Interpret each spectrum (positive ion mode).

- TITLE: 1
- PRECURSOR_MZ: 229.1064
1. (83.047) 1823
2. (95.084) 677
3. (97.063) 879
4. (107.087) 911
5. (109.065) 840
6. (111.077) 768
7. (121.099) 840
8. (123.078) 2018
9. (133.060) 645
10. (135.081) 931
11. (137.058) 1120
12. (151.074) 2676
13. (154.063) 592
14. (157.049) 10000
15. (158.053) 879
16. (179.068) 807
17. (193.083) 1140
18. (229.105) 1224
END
Likely formula C11H16O5 ([M+H]+, ion C11H17O5+). This scan alone may not settle the call. Retention 2.6 min.
Ranked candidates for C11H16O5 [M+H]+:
- CCC(C)(O)c1oc(=O)cc(OC)c1CO (in silico): 0.13
- none of these: 0.87
Peaks:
- 109.065 C7H9O+
- 137.058 C8H9O2+
- 151.074 C9H11O2+
- 157.049 C7H9O4+
- 179.068 C10H11O3+
- 229.105 precursor

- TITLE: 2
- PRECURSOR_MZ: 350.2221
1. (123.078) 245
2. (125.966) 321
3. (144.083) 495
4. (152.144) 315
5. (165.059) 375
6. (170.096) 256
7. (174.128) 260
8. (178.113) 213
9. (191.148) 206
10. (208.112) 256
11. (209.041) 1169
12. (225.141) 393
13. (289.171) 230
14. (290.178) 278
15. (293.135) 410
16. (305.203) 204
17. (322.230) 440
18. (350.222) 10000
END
Ion formula probably C22H28N3O+. This scan alone may not settle the call. Retention 3.2 min.

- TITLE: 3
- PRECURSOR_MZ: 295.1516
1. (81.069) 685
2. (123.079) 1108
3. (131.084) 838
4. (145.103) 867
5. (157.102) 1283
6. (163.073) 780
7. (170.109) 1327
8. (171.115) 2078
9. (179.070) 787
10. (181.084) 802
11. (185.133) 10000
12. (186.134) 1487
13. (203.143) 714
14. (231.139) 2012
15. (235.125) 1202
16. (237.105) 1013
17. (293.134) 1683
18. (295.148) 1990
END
Low-mass fragments fit 81.069 C6H9+. No formula scored well. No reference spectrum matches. Retention 3.2 min.

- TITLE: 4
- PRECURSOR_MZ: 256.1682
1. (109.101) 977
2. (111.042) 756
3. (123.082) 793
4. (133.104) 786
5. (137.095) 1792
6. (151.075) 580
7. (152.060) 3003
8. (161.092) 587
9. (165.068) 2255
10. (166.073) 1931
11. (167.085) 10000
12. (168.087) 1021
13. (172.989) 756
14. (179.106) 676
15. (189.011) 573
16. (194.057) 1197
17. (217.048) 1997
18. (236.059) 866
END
Composition C17H22NO+; not identified further. Class: Benzene and substituted derivatives. This scan alone may not settle the call. Retention 3.4 min.
Peaks:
- 109.101 C8H13+
- 137.095 C9H13O+
- 167.085 C13H11+

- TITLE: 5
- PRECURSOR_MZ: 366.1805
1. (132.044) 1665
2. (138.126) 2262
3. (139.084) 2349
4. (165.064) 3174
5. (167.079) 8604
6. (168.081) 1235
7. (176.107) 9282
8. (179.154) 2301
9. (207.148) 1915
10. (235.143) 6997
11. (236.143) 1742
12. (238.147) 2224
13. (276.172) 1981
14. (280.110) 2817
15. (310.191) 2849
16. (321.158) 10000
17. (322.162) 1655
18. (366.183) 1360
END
Likely Brevianamide A, CC1(C)C2CC34CCCN3C(=O)C2(CC12Nc1ccccc1C2=O)N=C4O or a close isomer (C21H23N3O3, [M+H]+). Class: Indoles and derivatives. Retention 3.5 min.
Ranked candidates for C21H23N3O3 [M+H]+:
- Brevianamide A, CC1(C)C2CC34CCCN3C(=O)C2(CC12Nc1ccccc1C2=O)N=C4O: 0.46
- Brevianamide C, CC(C)C1CC23CCCN2C(=O)C1(C=C1Nc2ccccc2C1=O)NC3=O: 0.12
- Brevianamide Y, CC1(C)C2CC34CCCN3C(=O)C2(CC12C(=O)Nc1ccccc12)NC4=O: 0.08
- Brevianamide D, CC(C)C1CC2(C=C3Nc4ccccc4C3=O)NC(=O)C13CCCN3C2=O: 0.07
- none of these: 0.27
Peaks:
- 132.044 C8H6NO+
- 165.064 C8H9N2O2+
- 167.079 C8H11N2O2+
- 176.107 C11H14NO+
- 179.154 C11H19N2+
- 207.148 C12H19N2O+
- 235.143 C13H19N2O2+
- 236.143 C17H18N+
- 276.172 C20H22N+
- 310.191 C19H24N3O+
- 321.158 C20H21N2O2+
- 366.183 precursor

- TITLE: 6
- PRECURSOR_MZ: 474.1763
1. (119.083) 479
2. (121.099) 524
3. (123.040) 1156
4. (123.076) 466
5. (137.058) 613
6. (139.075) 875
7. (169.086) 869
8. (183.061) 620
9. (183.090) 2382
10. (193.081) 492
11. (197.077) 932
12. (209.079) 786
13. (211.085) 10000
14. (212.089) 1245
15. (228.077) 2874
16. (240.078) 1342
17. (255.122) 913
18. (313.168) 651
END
Likely formula C25H23N5O5 ([M+H]+, ion C25H24N5O5+). Class: Diazanaphthalenes. Retention 3.5 min.
Ranked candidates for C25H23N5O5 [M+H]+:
- Fumiquinazoline L, CC1(O)NC(=O)C(CC2(O)c3ccccc3N3C(=O)C4(CC4)NC32)n2c1nc1ccccc1c2=O: 0.19
- none of these: 0.81
Peaks:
- 123.076 C3H11N2O3+
- 137.058 C8H9O2+
- 139.075 C8H11O2+
- 183.090 C12H11N2+
- 193.081 C6H13N2O5+
- 209.079 C11H13O4+
- 211.085 C13H11N2O+
- 228.077 C14H12O3+•
- 240.078 C15H12O3+•
- 313.168 C22H21N2+

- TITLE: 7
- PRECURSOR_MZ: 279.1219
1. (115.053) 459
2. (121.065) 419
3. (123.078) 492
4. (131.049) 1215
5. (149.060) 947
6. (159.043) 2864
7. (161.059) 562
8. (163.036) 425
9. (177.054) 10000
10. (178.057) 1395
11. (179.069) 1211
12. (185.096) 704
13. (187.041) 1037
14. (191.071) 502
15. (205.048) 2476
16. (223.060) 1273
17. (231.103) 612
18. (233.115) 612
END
Likely formula C15H18O5 ([M+H]+, ion C15H19O5+). Retention 3.5 min.
Peaks:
- 115.053 C9H7+
- 121.065 C8H9O+
- 131.049 C9H7O+
- 159.043 C10H7O2+
- 161.059 C10H9O2+
- 177.054 C10H9O3+
- 179.069 C10H11O3+
- 185.096 C13H13O+
- 205.048 C11H9O4+
- 223.060 C11H11O5+
- 233.115 C14H17O3+

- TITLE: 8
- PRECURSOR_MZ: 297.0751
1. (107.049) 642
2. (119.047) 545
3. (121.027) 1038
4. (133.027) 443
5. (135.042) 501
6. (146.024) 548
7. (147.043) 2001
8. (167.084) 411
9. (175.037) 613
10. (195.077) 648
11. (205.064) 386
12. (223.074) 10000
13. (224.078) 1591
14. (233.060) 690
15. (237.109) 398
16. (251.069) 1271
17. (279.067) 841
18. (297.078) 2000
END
Likely formula C17H12O5 ([M+H]+, ion C17H13O5+). Retention 3.6 min.
Ranked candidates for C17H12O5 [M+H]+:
- aspulvinone E, O=C1OC(=Cc2ccc(O)cc2)C(O)=C1c1ccc(O)cc1: 0.30
- none of these: 0.70
Peaks:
- 107.049 C7H7O+
- 121.027 C7H5O2+
- 133.027 C8H5O2+
- 147.043 C9H7O2+
- 167.084 C13H11+
- 223.074 C15H11O2+
- 251.069 C16H11O3+

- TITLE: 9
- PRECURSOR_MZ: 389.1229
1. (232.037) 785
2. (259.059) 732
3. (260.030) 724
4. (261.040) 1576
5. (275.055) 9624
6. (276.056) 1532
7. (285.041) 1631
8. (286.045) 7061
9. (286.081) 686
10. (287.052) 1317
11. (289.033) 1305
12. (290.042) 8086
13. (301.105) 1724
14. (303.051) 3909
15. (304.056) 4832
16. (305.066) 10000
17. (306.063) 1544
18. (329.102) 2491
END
Likely formula C20H20O8 ([M+H]+, ion C20H21O8+). Retention 3.6 min.
Ranked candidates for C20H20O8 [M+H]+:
- COc1c(O)c2c3c(c(O)cc(C)c3c1O)C(=O)C(O)(C(C)(C)C(C)=O)C2=O: 0.14
- Isomer of aurantionone, COc1c(O)c2c3c(c(C)cc(O)c3c1O)C(=O)C(O)(C(C)(C)C(C)=O)C2=O: 0.14
- peniciherqueinone, COc1c(O)c2c3c(c1O)C(=O)C1(O)C(=C3C(C)=C(O)C2=O)OC(C)C1(C)C: 0.04
- none of these: 0.68
Peaks:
- 259.059 C14H11O5+
- 275.055 C14H11O6+
- 286.045 C15H10O6+•
- 287.052 C15H11O6+
- 289.033 C14H9O7+
- 290.042 C14H10O7+•
- 301.105 C17H17O5+
- 304.056 C15H12O7+•

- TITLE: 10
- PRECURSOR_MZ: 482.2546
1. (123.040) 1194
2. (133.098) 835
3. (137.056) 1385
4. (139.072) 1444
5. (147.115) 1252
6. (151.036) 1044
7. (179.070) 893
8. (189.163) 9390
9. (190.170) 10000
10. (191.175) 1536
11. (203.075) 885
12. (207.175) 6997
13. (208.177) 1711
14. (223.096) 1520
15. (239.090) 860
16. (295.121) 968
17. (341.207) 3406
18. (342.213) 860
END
No formula scored well. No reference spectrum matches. Retention 3.8 min.

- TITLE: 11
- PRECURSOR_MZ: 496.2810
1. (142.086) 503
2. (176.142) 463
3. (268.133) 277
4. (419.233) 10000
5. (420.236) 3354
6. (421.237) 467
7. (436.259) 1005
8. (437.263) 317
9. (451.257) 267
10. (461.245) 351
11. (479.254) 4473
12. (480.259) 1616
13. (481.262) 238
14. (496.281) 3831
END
Losses from the precursor: C2H4O2 to 436.259. Low-mass fragments fit 142.086 C7H12NO2+. No formula scored well. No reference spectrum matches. Retention 3.9 min.

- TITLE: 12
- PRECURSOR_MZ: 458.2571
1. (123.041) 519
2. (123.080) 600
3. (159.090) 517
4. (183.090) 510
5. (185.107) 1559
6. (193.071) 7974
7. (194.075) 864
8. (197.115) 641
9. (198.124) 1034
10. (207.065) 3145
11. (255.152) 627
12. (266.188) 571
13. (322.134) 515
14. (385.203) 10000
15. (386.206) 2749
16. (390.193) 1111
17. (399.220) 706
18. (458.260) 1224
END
Losses from the precursor: C5H8 to 390.193. Low-mass fragments fit 159.090 C10H11N2+. No formula scored well. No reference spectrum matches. Retention 3.9 min.

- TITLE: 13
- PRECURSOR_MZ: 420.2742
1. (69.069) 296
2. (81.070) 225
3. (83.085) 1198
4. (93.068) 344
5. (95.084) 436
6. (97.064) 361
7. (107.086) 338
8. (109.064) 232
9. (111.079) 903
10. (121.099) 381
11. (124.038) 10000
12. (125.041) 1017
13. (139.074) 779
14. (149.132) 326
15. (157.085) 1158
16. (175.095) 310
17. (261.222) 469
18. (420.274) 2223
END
Candidate ion formulas, none certain: C24H38NO5+ 0.85. If C24H38NO5+: fragment formulas: 157.085 C8H13O3+, 139.074 C8H11O2+, 111.079 C7H11O+, 95.084 C7H11+, 83.085 C6H11+. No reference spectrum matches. Retention 3.9 min.

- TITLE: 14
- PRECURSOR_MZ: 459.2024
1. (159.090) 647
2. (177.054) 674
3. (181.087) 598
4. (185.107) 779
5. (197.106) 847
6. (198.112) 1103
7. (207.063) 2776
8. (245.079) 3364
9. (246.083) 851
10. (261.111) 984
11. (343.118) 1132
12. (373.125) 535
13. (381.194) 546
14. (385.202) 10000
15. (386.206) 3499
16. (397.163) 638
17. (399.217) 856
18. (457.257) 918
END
Losses from the precursor: C2H2O3 to 385.202. Low-mass fragments fit 159.090 C10H11N2+. No formula scored well. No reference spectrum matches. Retention 3.9 min.

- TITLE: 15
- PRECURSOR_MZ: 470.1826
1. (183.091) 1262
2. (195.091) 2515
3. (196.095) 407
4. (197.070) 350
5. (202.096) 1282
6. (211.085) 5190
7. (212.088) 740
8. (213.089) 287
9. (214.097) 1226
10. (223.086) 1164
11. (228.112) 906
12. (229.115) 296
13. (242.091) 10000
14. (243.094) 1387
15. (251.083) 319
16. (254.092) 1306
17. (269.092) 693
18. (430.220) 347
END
Likely formula C26H23N5O4 ([M+H]+, ion C26H24N5O4+). Class: Diazanaphthalenes. Retention 4.1 min.
Ranked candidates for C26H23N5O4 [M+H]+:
- Fumiquinazoline K, CN1C(=O)C2CC3(O)c4ccccc4N4C(=O)C5(CC5)N(CC1c1nc5ccccc5c(=O)n12)C43: 0.24
- C=C1c2nc3ccccc3c(=O)n2C(CC2(O)c3ccccc3N3C(=O)C4(CC4)NC32)C(=O)N1C (in silico): 0.03
- none of these: 0.73
Peaks:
- 183.091 C12H11N2+
- 195.091 C13H11N2+
- 202.096 C11H12N3O+
- 211.085 C13H11N2O+
- 214.097 C12H12N3O+
- 223.086 C14H11N2O+
- 228.112 C13H14N3O+
- 242.091 C13H12N3O2+
- 254.092 C14H12N3O2+
- 269.092 C15H13N2O3+

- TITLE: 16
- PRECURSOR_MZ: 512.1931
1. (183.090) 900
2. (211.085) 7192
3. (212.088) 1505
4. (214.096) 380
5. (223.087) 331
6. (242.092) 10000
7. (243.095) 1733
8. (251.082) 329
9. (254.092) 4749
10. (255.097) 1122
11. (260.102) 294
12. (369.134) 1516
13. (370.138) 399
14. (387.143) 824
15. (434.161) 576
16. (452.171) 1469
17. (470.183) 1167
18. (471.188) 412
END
Likely formula C28H25N5O5 ([M+H]+, ion C28H26N5O5+). Class: Diazanaphthalenes. Retention 4.1 min.
Ranked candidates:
- CC(=O)OC1(CC2C(=O)N(C)C(C)(O)c3nc4ccccc4c(=O)n32)c2ccccc2N2C(=O)C3(CC3)NC21 as [M+H-H2O]+ (in silico): 0.07
- Fumiquinazoline P, C=C1c2nc3ccccc3c(=O)n2C(CC2(O)c3ccccc3N3C(=O)C4(CC4)N(C(C)=O)C32)C(=O)N1C as [M+H]+: 0.05
- Fumiquinazoline N, CC(=O)N1C2N(C(=O)C13CC3)c1ccccc1C2(O)CC1C(=O)N(C)C(C)(O)c2nc3ccccc3c(=O)n21 as [M+H-H2O]+: 0.04
- none of these: 0.84
Peaks:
- 183.090 C12H11N2+
- 211.085 C13H11N2O+
- 242.092 C13H12N3O2+
- 254.092 C14H12N3O2+
- 369.134 C24H19NO3+•
- 387.143 C22H19N4O3+

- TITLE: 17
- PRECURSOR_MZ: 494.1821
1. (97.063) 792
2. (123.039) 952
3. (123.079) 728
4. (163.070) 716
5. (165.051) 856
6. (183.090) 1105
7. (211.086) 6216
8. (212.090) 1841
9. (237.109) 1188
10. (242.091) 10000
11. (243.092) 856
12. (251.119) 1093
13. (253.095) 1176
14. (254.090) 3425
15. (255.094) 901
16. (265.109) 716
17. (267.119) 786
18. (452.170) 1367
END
Likely formula C28H23N5O4 ([M+H]+, ion C28H24N5O4+). Retention 4.1 min.
Peaks:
- 163.070 C5H11N2O4+
- 183.090 C12H11N2+
- 211.086 C13H11N2O+
- 237.109 C11H15N3O3+•
- 242.091 C13H12N3O2+
- 253.095 C15H13N2O2+
- 254.090 C14H12N3O2+

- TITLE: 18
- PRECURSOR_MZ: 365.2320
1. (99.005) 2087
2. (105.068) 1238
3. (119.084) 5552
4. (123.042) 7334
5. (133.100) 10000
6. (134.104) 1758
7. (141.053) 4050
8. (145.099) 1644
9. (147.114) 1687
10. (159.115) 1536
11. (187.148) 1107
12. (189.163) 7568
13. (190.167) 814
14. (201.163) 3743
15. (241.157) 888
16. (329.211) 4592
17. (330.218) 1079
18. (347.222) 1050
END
Ion formula probably C21H33O5+. This scan alone may not settle the call. Retention 4.1 min.
Peaks:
- 105.068 C8H9+
- 119.084 C9H11+
- 133.100 C10H13+
- 141.053 C7H9O3+
- 159.115 C12H15+
- 187.148 C14H19+
- 189.163 C14H21+
- 201.163 C15H21+

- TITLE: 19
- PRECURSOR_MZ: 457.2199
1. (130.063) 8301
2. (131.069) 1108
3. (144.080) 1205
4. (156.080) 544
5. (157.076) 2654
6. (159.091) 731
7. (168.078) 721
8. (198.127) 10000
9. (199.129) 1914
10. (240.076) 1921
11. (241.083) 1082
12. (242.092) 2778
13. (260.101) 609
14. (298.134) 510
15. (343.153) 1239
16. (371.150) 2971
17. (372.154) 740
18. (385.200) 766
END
Ion formula probably C26H33O7+. This scan alone may not settle the call. Retention 4.1 min.

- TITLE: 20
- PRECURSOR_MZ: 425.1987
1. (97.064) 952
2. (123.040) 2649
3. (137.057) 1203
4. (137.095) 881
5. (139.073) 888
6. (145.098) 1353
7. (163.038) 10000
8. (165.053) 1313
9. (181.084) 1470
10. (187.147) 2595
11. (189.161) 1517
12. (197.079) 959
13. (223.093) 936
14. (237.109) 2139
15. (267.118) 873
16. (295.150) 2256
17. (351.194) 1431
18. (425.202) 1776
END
Low-mass fragments fit 97.064 C6H9O+. No formula scored well. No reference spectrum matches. Retention 4.2 min.

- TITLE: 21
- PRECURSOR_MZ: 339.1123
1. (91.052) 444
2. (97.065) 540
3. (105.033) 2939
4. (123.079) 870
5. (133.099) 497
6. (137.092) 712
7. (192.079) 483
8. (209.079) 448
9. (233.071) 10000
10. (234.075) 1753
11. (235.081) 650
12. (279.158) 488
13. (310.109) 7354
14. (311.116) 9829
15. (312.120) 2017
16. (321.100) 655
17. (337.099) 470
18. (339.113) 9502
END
Losses from the precursor: CO to 311.116. Low-mass fragments fit 97.065 C6H9O+. Candidate ion formulas, none certain: C14H19N4O4S+ 0.20. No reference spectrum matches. Retention 4.3 min.

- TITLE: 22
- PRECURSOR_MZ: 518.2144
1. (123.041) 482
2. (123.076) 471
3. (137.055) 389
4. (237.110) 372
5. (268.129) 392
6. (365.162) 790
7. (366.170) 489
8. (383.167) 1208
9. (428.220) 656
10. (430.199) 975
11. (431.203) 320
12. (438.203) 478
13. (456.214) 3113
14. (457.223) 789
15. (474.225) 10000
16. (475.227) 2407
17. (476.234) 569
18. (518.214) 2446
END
Composition C28H33NNaO7+; not identified further. Retention 4.4 min.

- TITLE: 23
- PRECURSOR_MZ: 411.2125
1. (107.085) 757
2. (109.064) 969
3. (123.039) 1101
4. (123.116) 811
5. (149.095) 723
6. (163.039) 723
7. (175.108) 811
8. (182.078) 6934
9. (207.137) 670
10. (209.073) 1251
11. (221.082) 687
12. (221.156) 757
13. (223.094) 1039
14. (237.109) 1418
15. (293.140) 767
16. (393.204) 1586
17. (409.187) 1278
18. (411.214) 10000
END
Low-mass fragments fit 149.095 C10H13O+, 123.116 C9H15+, 107.085 C8H11+. No formula scored well. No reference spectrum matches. Retention 4.4 min.

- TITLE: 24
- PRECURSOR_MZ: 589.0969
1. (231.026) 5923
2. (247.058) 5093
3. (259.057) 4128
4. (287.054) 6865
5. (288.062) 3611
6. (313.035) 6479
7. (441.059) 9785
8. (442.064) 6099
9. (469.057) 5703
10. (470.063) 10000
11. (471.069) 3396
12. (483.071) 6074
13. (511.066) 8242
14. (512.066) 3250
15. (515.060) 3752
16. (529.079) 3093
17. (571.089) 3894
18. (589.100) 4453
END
Composition C30H21O13+; not identified further. Retention 4.6 min.

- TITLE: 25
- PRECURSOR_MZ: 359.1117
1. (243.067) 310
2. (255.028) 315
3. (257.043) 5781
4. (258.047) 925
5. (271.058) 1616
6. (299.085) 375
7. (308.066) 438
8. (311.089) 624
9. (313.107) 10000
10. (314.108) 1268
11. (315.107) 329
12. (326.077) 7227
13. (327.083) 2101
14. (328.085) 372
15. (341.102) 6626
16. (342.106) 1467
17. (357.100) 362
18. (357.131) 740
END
Ion formula probably C19H19O7+. This ion alone may not settle the call. Retention 4.7 min.

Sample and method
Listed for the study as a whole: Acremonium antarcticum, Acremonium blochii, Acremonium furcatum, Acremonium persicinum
Mass spectrometer: impact HD
Preparation in this study: Fungi grown on Cheerios-based medium, extracted, analysed by LC-MS/MS on a Bruker impact HD QTOF.
Sample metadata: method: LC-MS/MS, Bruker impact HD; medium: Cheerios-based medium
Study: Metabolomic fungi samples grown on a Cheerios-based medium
